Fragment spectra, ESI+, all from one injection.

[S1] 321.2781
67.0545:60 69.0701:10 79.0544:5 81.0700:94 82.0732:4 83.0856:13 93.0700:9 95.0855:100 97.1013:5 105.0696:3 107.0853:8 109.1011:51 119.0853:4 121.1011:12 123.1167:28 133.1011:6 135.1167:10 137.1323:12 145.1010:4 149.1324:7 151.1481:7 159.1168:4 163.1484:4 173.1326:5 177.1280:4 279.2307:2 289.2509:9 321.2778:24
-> Tentatively the lipid FA 20:2;O methyl ester (C21H38O3, [M+H-H2O]+). Retention time: 7.9 min.
Peak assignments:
  m/z 67.0545 C5H7+
  m/z 69.0701 C5H9+
  m/z 79.0544 C6H7+
  m/z 81.0700 C6H9+
  m/z 83.0856 C6H11+
  m/z 93.0700 C7H9+
  m/z 95.0855 C7H11+
  m/z 97.1013 C7H13+
  m/z 107.0853 C8H11+
  m/z 109.1011 C8H13+
  m/z 119.0853 C9H11+
  m/z 121.1011 C9H13+
  m/z 123.1167 C9H15+
  m/z 133.1011 C10H13+
  m/z 135.1167 C10H15+
  m/z 137.1323 C10H17+
  m/z 145.1010 C11H13+
  m/z 149.1324 C11H17+
  m/z 151.1481 C11H19+
  m/z 173.1326 C13H17+
  m/z 321.2778 C21H37O2+ precursor

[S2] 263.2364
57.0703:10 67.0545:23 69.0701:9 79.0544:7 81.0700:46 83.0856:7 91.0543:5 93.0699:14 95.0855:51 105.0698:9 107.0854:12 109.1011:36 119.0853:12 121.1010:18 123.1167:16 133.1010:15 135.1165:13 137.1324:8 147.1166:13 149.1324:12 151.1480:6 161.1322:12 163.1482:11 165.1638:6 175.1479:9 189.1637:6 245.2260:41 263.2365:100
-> Composition C18H31O+; not identified further. Class: Fatty Acyls. Retention time: 7.9 min.
Peak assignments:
  m/z 57.0703 C4H9+
  m/z 67.0545 C5H7+
  m/z 69.0701 C5H9+
  m/z 79.0544 C6H7+
  m/z 81.0700 C6H9+
  m/z 83.0856 C6H11+
  m/z 91.0543 C7H7+
  m/z 93.0699 C7H9+
  m/z 95.0855 C7H11+
  m/z 105.0698 C8H9+
  m/z 107.0854 C8H11+
  m/z 109.1011 C8H13+
  m/z 119.0853 C9H11+
  m/z 121.1010 C9H13+
  m/z 123.1167 C9H15+
  m/z 133.1010 C10H13+
  m/z 135.1165 C10H15+
  m/z 137.1324 C10H17+
  m/z 147.1166 C11H15+
  m/z 149.1324 C11H17+
  m/z 151.1480 C11H19+
  m/z 161.1322 C12H17+
  m/z 163.1482 C12H19+
  m/z 165.1638 C12H21+ loss of C6H10O
  m/z 175.1479 C13H19+ loss of C5H12O
  m/z 189.1637 C14H21+ loss of C4H10O
  m/z 245.2260 C18H29+ loss of H2O
  m/z 263.2365 C18H31O+ precursor

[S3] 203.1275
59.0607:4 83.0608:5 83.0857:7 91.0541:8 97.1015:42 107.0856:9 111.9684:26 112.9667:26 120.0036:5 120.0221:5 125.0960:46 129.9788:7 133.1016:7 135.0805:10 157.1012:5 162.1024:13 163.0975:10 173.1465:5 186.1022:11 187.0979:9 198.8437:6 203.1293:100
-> Precursor loses NH3 to 186.1022. By mass alone: 163.0975 C8H11N4+, 162.1024 C9H12N3+, 125.0960 C8H13O+, 97.1015 C7H13+, 83.0857 C6H11+, 83.0608 C4H7N2+, 59.0607 C2H7N2+. Retention time: 8.0 min.

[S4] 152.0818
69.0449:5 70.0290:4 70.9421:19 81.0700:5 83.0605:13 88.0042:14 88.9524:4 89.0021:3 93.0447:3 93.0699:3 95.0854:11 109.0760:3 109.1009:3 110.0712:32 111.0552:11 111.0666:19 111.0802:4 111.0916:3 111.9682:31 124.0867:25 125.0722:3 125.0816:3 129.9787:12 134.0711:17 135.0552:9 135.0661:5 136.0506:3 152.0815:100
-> Ion formula probably C7H10N3O+. Retention time: 8.0 min.
Peak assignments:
  m/z 69.0449 C3H5N2+ loss of C4H5NO
  m/z 70.0290 C3H4NO+ loss of C4H6N2
  m/z 81.0700 C6H9+ loss of CHN3O
  m/z 83.0605 C4H7N2+ loss of C3H3NO
  m/z 93.0447 C5H5N2+ loss of C2H5NO
  m/z 109.0760 C6H9N2+ loss of HNCO
  m/z 110.0712 C5H8N3+ loss of C2H2O
  m/z 111.0552 C5H7N2O+ loss of C2H3N
  m/z 124.0867 C6H10N3+ loss of CO
  m/z 134.0711 C7H8N3+ loss of H2O
  m/z 135.0552 C7H7N2O+ loss of NH3
  m/z 136.0506 C6H6N3O+ loss of CH4
  m/z 152.0815 C7H10N3O+ precursor

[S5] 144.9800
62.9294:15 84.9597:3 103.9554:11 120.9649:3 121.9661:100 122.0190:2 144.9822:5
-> Likely inorganic or metal-containing ion. Retention time: 8.0 min.

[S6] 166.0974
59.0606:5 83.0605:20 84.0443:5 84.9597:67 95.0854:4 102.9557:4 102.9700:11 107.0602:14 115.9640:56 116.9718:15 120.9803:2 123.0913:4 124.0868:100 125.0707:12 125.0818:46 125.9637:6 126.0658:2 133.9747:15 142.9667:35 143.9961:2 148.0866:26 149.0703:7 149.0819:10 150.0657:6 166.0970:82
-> Ion formula probably C8H12N3O+. Retention time: 8.0 min.

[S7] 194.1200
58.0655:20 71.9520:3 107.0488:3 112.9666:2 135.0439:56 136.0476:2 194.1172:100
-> C11H16NO2+; most likely C11H15NO2 as [M+H]+. No structure assigned. Retention time: 8.0 min.
Ranked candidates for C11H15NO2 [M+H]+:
  36% Butyl 4-aminobenzoate, CCCCOC(=O)c1ccc(N)cc1
  4% pentyl pyridine-4-carboxylate, CCCCCOC(=O)c1ccncc1
  60% none of these
Peak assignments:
  m/z 58.0655 C3H8N+
  m/z 107.0488 C7H7O+ loss of C4H9NO
  m/z 135.0439 C8H7O2+ loss of C3H9N
  m/z 194.1172 C11H16NO2+ precursor

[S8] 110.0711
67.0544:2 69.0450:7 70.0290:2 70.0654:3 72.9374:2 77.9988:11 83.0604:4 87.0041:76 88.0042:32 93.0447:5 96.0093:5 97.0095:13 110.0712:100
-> Ion formula probably C5H8N3+. This spectrum alone may not be enough to confirm it. Some main peaks are unassigned, so the spectrum may be mixed. Retention time: 8.0 min.

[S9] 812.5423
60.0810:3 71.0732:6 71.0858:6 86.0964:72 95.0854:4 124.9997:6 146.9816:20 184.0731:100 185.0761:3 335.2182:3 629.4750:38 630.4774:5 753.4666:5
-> C44H79NO10P+; most likely C44H78NO10P as [M+H]+. No structure assigned. Class: Glycerophospholipids. Retention time: 8.0 min.
Peak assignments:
  m/z 71.0858 C5H11+
  m/z 86.0964 C5H12N+
  m/z 124.9997 C2H6O4P+
  m/z 184.0731 C5H15NO4P+

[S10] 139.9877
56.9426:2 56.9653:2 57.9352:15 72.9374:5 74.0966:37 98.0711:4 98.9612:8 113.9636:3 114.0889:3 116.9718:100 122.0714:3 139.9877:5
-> Likely inorganic or metal-containing ion. This scan alone may not settle the call. Retention time: 8.0 min.

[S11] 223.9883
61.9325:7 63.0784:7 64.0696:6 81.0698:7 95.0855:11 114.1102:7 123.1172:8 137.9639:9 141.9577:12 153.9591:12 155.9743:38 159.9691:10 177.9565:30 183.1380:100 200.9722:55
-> Likely inorganic or metal-containing ion. This scan alone may not settle the call. Retention time: 8.1 min.

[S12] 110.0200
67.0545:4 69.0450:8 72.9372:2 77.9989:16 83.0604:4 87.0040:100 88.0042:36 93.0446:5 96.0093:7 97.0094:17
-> Reads as magnesium adduct ion (MgC2H4N3O+). Retention time: 8.1 min.

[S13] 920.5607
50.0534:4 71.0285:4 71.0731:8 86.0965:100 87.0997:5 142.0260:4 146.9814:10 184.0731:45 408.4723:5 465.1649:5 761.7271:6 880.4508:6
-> C48H84NNaO12P+; most likely C48H84NO12P as [M+Na]+. No structure assigned. Class: Glycerophospholipids. Retention time: 8.1 min.
Peak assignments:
  m/z 86.0965 C5H12N+
  m/z 146.9814 C2H5NaO4P+

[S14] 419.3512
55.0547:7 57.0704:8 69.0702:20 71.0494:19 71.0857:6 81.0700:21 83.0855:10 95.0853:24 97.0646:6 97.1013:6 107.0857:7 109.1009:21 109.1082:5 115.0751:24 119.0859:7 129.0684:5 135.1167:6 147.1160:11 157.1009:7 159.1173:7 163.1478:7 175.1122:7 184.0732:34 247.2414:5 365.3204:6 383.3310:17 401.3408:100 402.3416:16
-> Precursor loses H2O to 401.3408, 2 H2O to 383.3310. By mass alone: 163.1478 C12H19+, 159.1173 C12H15+, 157.1009 C12H13+, 135.1167 C10H15+, 119.0859 C9H11+, 115.0751 C6H11O2+, 109.1009 C8H13+, 107.0857 C8H11+, 97.1013 C7H13+, 97.0646 C6H9O+, 95.0853 C7H11+, 83.0855 C6H11+, 81.0700 C6H9+, 71.0857 C5H11+, 71.0494 C4H7O+, 69.0702 C5H9+, 57.0704 C4H9+, 55.0547 C4H7+. Retention time: 8.1 min.

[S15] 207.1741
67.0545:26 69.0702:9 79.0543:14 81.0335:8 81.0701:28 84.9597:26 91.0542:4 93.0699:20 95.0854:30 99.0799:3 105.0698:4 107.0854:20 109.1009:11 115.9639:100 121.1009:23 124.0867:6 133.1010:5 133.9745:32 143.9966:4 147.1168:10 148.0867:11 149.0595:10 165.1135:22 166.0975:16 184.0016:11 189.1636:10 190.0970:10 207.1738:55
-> C14H23O+; most likely C14H22O as [M+H]+. No structure assigned. Retention time: 8.1 min.

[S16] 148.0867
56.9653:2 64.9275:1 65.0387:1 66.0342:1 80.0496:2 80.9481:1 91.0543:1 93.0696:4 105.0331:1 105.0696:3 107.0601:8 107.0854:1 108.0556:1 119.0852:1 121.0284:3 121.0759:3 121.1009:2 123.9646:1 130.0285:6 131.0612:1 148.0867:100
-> Ion formula probably C8H10N3+. This scan alone may not settle the call. Retention time: 8.2 min.

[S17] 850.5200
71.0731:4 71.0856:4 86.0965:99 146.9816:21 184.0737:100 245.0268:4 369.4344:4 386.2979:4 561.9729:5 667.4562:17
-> Ion formula probably C44H78NNaO11P+. Retention time: 8.2 min.
Peak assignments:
  m/z 71.0856 C5H11+
  m/z 86.0965 C5H12N+
  m/z 146.9816 C2H5NaO4P+
  m/z 245.0268 C7H10NaO8+

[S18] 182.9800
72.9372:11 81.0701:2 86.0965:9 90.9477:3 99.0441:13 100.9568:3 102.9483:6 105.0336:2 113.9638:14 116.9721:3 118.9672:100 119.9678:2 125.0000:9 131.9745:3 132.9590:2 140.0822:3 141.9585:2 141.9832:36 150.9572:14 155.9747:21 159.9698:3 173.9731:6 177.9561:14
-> Likely inorganic or metal-containing ion. Retention time: 8.2 min.

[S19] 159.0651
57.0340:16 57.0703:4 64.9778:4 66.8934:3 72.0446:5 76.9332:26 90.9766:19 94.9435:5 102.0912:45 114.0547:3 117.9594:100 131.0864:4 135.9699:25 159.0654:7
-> Likely inorganic or metal-containing ion. This scan alone may not settle the call. Retention time: 8.2 min.

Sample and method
Species: Mus musculus
Mass spectrometer: Q Exactive
Preparation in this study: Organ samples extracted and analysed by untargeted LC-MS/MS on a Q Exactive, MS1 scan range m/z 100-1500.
Sex: female
Material: heart
Title: ABX 3D Mouse Plates 22-28
